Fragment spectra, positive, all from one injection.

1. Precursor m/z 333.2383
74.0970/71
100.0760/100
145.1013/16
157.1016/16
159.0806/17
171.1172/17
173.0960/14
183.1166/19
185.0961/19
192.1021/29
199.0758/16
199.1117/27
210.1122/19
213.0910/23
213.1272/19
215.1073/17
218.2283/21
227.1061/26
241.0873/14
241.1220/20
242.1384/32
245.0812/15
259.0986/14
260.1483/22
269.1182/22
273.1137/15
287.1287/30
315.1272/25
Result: Low-mass fragments fit 157.1016 C12H13+, 100.0760 C5H10NO+, 74.0970 C4H12N+. Retention 207 s.

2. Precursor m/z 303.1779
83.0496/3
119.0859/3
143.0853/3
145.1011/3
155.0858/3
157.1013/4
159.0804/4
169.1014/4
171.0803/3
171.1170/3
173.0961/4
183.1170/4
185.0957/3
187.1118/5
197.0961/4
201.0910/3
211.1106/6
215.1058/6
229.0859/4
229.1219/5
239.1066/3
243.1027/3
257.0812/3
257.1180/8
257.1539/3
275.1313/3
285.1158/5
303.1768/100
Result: Likely calcium adduct ion: CaC13H31N2OS+. Confidence 0.52. Retention 208 s.

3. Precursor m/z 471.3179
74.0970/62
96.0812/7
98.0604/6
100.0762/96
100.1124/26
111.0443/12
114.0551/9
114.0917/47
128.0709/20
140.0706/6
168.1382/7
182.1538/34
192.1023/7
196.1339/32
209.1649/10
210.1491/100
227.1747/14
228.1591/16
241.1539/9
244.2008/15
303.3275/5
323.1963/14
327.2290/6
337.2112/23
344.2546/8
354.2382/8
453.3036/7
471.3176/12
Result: Best ion formula, uncertain: C23H43N4O6+. Confidence 0.64. Retention 212 s.
Peaks:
m/z 74.0970 C4H12N+
m/z 96.0812 C6H10N+
m/z 98.0604 C5H8NO+
m/z 100.0762 C5H10NO+
m/z 100.1124 C6H14N+
m/z 111.0443 C6H7O2+
m/z 114.0551 C5H8NO2+
m/z 114.0917 C6H12NO+
m/z 128.0709 C6H10NO2+
m/z 140.0706 C7H10NO2+
m/z 168.1382 C10H18NO+
m/z 182.1538 C11H20NO+
m/z 192.1023 C11H14NO2+
m/z 196.1339 C11H18NO2+
m/z 209.1649 C12H21N2O+
m/z 210.1491 C12H20NO2+
m/z 327.2290 C17H31N2O4+
m/z 344.2546 C17H34N3O4+
m/z 471.3176 precursor

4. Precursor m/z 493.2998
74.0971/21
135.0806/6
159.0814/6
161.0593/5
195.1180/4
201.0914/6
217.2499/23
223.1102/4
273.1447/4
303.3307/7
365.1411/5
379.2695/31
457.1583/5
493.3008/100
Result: Likely formula C23H42N4O6 ([M+Na]+, ion C23H42N4NaO6+). This ion alone may not settle the call. Confidence 0.80. Retention 212 s.
Peaks:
m/z 74.0971 C4H12N+
m/z 135.0806 C9H11O+
m/z 159.0814 C11H11O+
m/z 161.0593 C10H9O2+
m/z 195.1180 C15H15+
m/z 201.0914 C13H13O2+
m/z 273.1447 C12H21N2O5+
m/z 379.2695 C18H36N4NaO3+
m/z 493.3008 precursor

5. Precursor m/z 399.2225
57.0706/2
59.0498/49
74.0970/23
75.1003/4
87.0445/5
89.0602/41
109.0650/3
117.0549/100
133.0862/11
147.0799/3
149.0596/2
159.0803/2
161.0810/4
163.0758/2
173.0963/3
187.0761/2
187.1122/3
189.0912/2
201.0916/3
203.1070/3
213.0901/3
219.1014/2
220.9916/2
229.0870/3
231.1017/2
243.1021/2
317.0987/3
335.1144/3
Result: Tentatively COC(=O)COCCOCCOCCOCCOCCOCCOCCO or a related isomer (C17H34O10, [M+H]+). Confidence 0.51. Retention 215 s.
Peaks:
m/z 59.0498 C3H7O+
m/z 87.0445 C4H7O2+
m/z 89.0602 C4H9O2+
m/z 117.0549 C5H9O3+
m/z 133.0862 C6H13O3+
m/z 161.0810 C7H13O4+
Chance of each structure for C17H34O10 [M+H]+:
COC(=O)COCCOCCOCCOCCOCCOCCOCCO (0.37)
O=C(O)CCOCCOCCOCCOCCOCCOCCOCCO (0.08)
none of these (0.55)

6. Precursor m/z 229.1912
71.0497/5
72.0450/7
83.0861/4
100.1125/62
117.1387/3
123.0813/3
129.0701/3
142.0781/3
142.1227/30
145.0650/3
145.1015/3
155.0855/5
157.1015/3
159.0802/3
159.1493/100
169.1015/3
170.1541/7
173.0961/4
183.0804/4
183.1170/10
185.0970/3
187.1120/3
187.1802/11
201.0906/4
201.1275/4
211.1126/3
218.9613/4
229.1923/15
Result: Tentatively N-(6-acetamidohexyl)butanamide, CCCC(=O)NCCCCCCNC(C)=O or a related isomer (C12H24N2O2, [M+H]+). Confidence 0.51. Retention 216 s.
Peaks:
m/z 71.0497 C4H7O+
m/z 72.0450 C3H6NO+
m/z 83.0861 C6H11+
m/z 100.1125 C6H14N+
m/z 142.1227 C8H16NO+ (C4H9NO lost)
m/z 159.1493 C8H19N2O+ (C4H6O lost)
m/z 170.1541 C10H20NO+ (C2H5NO lost)
m/z 187.1802 C10H23N2O+ (C2H2O lost)
m/z 229.1923 precursor
Chance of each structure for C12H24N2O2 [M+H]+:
N-(6-acetamidohexyl)butanamide, CCCC(=O)NCCCCCCNC(C)=O (0.17)
none of these (0.83)

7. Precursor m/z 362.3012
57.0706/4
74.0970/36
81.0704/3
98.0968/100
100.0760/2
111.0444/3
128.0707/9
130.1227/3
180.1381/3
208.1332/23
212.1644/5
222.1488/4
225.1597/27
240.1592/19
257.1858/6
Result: Low-mass fragments fit 128.0707 C6H10NO2+, 98.0968 C6H12N+, 74.0970 C4H12N+. Candidate ion formulas, none certain: C18H40N3O4+ 0.30. Retention 217 s.

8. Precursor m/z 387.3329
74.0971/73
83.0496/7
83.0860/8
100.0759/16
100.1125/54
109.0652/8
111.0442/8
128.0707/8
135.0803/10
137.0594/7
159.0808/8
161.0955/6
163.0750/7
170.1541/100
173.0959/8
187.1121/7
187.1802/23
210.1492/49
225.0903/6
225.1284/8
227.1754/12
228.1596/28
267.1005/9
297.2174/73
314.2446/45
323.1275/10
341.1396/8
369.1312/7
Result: Low-mass fragments fit 170.1541 C10H20NO+, 128.0707 C6H10NO2+, 111.0442 C6H7O2+, 109.0652 C7H9O+, 100.1125 C6H14N+, 100.0759 C5H10NO+, 83.0860 C6H11+, 83.0496 C5H7O+, 74.0971 C4H12N+. Candidate ion formulas, none certain: C20H43N4O3+ 0.36. Retention 218 s.

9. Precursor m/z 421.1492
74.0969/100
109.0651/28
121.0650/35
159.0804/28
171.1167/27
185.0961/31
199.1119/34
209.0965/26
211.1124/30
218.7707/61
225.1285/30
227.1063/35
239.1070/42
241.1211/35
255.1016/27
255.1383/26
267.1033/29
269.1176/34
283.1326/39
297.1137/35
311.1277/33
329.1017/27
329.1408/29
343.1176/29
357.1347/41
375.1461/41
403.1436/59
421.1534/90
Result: Likely formula C21H24O9 ([M+H]+, ion C21H25O9+). Confidence 0.83. Retention 221 s.
Peaks:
m/z 109.0651 C7H9O+
m/z 121.0650 C8H9O+
m/z 159.0804 C11H11O+
m/z 171.1167 C13H15+
m/z 185.0961 C13H13O+
m/z 199.1119 C14H15O+
m/z 209.0965 C15H13O+
m/z 211.1124 C15H15O+
m/z 225.1285 C16H17O+
m/z 227.1063 C15H15O2+
m/z 239.1070 C16H15O2+
m/z 255.1016 C16H15O3+
m/z 255.1383 C17H19O2+
m/z 267.1033 C17H15O3+
m/z 269.1176 C17H17O3+
m/z 297.1137 C18H17O4+
m/z 311.1277 C19H19O4+
m/z 343.1176 C19H19O6+ (C2H6O3 lost)
m/z 357.1347 C20H21O6+ (CH2O2 + H2O lost)
m/z 421.1534 precursor

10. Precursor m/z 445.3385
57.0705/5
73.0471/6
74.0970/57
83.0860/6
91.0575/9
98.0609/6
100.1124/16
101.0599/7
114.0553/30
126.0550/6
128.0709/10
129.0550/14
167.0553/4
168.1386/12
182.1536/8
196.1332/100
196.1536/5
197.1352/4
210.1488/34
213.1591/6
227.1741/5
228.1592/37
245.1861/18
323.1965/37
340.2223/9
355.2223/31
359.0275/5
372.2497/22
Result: Low-mass fragments fit 168.1386 C10H18NO+, 129.0550 C6H9O3+, 128.0709 C6H10NO2+, 126.0550 C6H8NO2+, 114.0553 C5H8NO2+, 101.0599 C5H9O2+, 100.1124 C6H14N+, 83.0860 C6H11+, 74.0970 C4H12N+. Candidate ion formulas, none certain: C22H45N4O5+ 0.21. Retention 222 s.

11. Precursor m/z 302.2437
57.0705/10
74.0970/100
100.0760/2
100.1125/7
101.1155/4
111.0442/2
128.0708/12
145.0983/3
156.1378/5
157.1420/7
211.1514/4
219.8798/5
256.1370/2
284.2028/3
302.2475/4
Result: Best ion formula, uncertain: C15H32N3O3+. This ion alone may not settle the call. Confidence 0.53. Retention 222 s.
Peaks:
m/z 57.0705 C4H9+
m/z 74.0970 C4H12N+
m/z 100.1125 C6H14N+
m/z 128.0708 C6H10NO2+
m/z 156.1378 C9H18NO+
m/z 302.2475 precursor

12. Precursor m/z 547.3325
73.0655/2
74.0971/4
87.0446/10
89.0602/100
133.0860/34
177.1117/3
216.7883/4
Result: Likely dodecaethylene glycol, OCCOCCOCCOCCOCCOCCOCCOCCOCCOCCOCCOCCO (C24H50O13, [M+H]+). Likely class: Organooxygen compounds. Confidence 0.84. Retention 224 s.
Peaks:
m/z 87.0446 C4H7O2+
m/z 89.0602 C4H9O2+ from *CCOCCO
m/z 133.0860 C6H13O3+ from *CCOCCOCCO
Chance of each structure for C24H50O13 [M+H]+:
dodecaethylene glycol, OCCOCCOCCOCCOCCOCCOCCOCCOCCOCCOCCOCCO (0.84)
none of these (0.16)

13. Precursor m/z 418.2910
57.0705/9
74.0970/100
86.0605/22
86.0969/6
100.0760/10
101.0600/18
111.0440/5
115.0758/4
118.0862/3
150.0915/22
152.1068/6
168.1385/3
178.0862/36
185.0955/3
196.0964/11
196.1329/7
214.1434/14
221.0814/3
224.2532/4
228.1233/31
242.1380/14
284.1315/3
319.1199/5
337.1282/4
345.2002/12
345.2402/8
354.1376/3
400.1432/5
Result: Best ion formula, uncertain: C20H40N3O6+. This ion alone may not settle the call. Confidence 0.83. Retention 224 s.
Peaks:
m/z 57.0705 C4H9+
m/z 74.0970 C4H12N+
m/z 86.0605 C4H8NO+
m/z 86.0969 C5H12N+
m/z 100.0760 C5H10NO+
m/z 101.0600 C5H9O2+
m/z 111.0440 C6H7O2+
m/z 150.0915 C9H12NO+
m/z 152.1068 C9H14NO+
m/z 178.0862 C10H12NO2+
m/z 196.0964 C10H14NO3+
m/z 196.1329 C11H18NO2+
m/z 214.1434 C11H20NO3+
m/z 228.1233 C11H18NO4+
m/z 345.2402 C17H33N2O5+ (C3H7NO lost)

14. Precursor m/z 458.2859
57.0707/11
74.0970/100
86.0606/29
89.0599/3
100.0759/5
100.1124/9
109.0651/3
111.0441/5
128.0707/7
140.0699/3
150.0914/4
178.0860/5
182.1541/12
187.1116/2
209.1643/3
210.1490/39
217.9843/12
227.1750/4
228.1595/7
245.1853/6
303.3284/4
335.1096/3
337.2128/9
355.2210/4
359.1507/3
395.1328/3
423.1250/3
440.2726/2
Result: Likely formula C22H39N3O7 ([M+H]+, ion C22H40N3O7+). A better scan would help confirm this. Confidence 0.75. Retention 225 s.
Peaks:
m/z 57.0707 C4H9+
m/z 74.0970 C4H12N+
m/z 86.0606 C4H8NO+
m/z 100.0759 C5H10NO+
m/z 100.1124 C6H14N+
m/z 111.0441 C6H7O2+
m/z 128.0707 C6H10NO2+
m/z 178.0860 C10H12NO2+
m/z 182.1541 C11H20NO+
m/z 210.1490 C12H20NO2+
m/z 228.1595 C12H22NO3+
m/z 337.2128 C18H29N2O4+

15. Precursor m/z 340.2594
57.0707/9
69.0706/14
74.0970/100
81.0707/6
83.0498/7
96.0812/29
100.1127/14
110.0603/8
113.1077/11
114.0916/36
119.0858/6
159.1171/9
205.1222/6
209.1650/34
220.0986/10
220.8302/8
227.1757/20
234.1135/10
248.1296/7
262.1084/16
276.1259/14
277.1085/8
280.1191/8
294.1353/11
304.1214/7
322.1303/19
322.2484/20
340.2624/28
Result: Likely formula C18H33N3O3 ([M+H]+, ion C18H34N3O3+). Confidence 0.81. Retention 228 s.
Peaks:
m/z 57.0707 C4H9+
m/z 69.0706 C5H9+
m/z 74.0970 C4H12N+
m/z 81.0707 C6H9+
m/z 83.0498 C5H7O+
m/z 96.0812 C6H10N+
m/z 100.1127 C6H14N+
m/z 110.0603 C6H8NO+
m/z 113.1077 C6H13N2+
m/z 114.0916 C6H12NO+
m/z 119.0858 C9H11+
m/z 159.1171 C12H15+
m/z 209.1650 C12H21N2O+
m/z 227.1757 C12H23N2O2+
m/z 340.2624 precursor
Chance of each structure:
O=C1CCCCCNC(=O)CCCCCNC(=O)CCCCCN1 as [M+H]+ (0.20)
6-[6-(6-aminohexanoylamino)hexanoylamino]hexanoic acid, NCCCCCC(=O)NCCCCCC(=O)NCCCCCC(=O)O as [M+H-H2O]+ (0.06)
none of these (0.74)

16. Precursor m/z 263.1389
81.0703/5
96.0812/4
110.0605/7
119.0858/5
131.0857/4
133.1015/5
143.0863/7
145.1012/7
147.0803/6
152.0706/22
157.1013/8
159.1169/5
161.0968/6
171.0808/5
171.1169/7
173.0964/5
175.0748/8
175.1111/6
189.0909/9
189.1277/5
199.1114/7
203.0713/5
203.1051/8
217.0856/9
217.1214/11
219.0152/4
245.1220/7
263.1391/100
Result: Best ion formula, uncertain: C14H19N2O3+. A better scan would help confirm this. Confidence 0.85. Retention 228 s.
Peaks:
m/z 81.0703 C6H9+
m/z 96.0812 C6H10N+
m/z 110.0605 C6H8NO+
m/z 119.0858 C9H11+
m/z 131.0857 C10H11+
m/z 133.1015 C10H13+
m/z 143.0863 C11H11+
m/z 145.1012 C11H13+
m/z 147.0803 C10H11O+
m/z 152.0706 C8H10NO2+
m/z 157.1013 C12H13+
m/z 159.1169 C12H15+
m/z 161.0968 C11H13O+
m/z 171.0808 C12H11O+ (C2H8N2O2 lost)
m/z 171.1169 C13H15+ (CH4N2O3 lost)
m/z 173.0964 C12H13O+ (C2H6N2O2 lost)
m/z 189.0909 C12H13O2+ (C2H6N2O lost)
m/z 189.1277 C13H17O+ (CH2N2O2 lost)
m/z 203.0713 C12H11O3+ (C2H8N2 lost)
m/z 217.0856 C13H13O3+ (CH6N2 lost)
m/z 263.1391 precursor

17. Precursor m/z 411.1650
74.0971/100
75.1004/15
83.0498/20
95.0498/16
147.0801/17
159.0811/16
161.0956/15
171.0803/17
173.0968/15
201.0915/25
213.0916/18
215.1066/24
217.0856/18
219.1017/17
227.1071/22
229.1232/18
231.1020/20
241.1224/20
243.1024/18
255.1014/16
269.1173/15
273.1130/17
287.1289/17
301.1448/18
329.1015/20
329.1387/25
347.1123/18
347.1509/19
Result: Likely formula C20H26O9 ([M+H]+, ion C20H27O9+). Confidence 0.93. Retention 229 s.
Peaks:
m/z 83.0498 C5H7O+
m/z 95.0498 C6H7O+
m/z 147.0801 C10H11O+
m/z 159.0811 C11H11O+
m/z 161.0956 C11H13O+
m/z 171.0803 C12H11O+
m/z 173.0968 C12H13O+
m/z 201.0915 C13H13O2+
m/z 213.0916 C14H13O2+
m/z 215.1066 C14H15O2+
m/z 217.0856 C13H13O3+
m/z 219.1017 C13H15O3+
m/z 227.1071 C15H15O2+
m/z 229.1232 C15H17O2+
m/z 231.1020 C14H15O3+
m/z 241.1224 C16H17O2+
m/z 243.1024 C15H15O3+
m/z 269.1173 C17H17O3+
m/z 273.1130 C16H17O4+
m/z 287.1289 C17H19O4+
m/z 301.1448 C18H21O4+
m/z 329.1387 C19H21O5+ (CH6O4 lost)
m/z 347.1509 C19H23O6+ (CH2O2 + H2O lost)

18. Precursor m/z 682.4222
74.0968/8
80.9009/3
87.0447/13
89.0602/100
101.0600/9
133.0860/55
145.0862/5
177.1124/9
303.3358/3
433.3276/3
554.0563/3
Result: Likely formula C29H60O16 ([M+NH4]+, ion C29H64NO16+). Confidence 0.78. Retention 229 s.
Peaks:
m/z 87.0447 C4H7O2+
m/z 89.0602 C4H9O2+
m/z 101.0600 C5H9O2+
m/z 133.0860 C6H13O3+
m/z 145.0862 C7H13O3+
m/z 177.1124 C8H17O4+
Chance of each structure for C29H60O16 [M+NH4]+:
OCCOCCOCCOCCOCCOCCOCCOCC(O)COCCOCCOCCOCCOCCOCCO (in silico) (0.09)
COC(O)COCCOCCOCCOCCOCCOCCOCCOCCOCCOCCOCCOCCOCCO (0.05)
OCCOCCOCCOCCOCCOCCOCC(O)CC(O)COCCOCCOCCOCCOCCOCCO (in silico) (0.03)
none of these (0.83)

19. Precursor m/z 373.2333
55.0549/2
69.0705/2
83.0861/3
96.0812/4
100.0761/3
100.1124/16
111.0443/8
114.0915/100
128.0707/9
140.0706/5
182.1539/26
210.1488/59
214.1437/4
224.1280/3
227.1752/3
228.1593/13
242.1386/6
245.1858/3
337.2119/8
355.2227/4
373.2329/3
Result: Tentatively O=C(O)CCCCC(=O)NCCCCCCNC(=O)CCCCC(=O)O or a related isomer (C18H32N2O6, [M+H]+). Likely class: Carboxylic acids and derivatives. Confidence 0.51. Retention 229 s.
Peaks:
m/z 100.1124 C6H14N+
m/z 111.0443 C6H7O2+
m/z 114.0915 C6H12NO+
m/z 128.0707 C6H10NO2+
m/z 140.0706 C7H10NO2+
m/z 182.1539 C11H20NO+
m/z 210.1488 C12H20NO2+
m/z 214.1437 C11H20NO3+
m/z 228.1593 C12H22NO3+
m/z 242.1386 C12H20NO4+
m/z 373.2329 precursor
Chance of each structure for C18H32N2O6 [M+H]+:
O=C(O)CCCCC(=O)NCCCCCCNC(=O)CCCCC(=O)O (0.25)
none of these (0.75)

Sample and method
Source given for the study: environmental samples
Mass spectrometer: Q Exactive HF
Preparation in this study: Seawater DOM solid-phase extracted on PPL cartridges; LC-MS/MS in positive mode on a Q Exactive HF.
Extract: PPL solid-phase extraction
Setting: incubation experiment E3
Material: seawater dissolved organic matter
Method: LC-MS/MS positive mode, Q Exactive HF
Title: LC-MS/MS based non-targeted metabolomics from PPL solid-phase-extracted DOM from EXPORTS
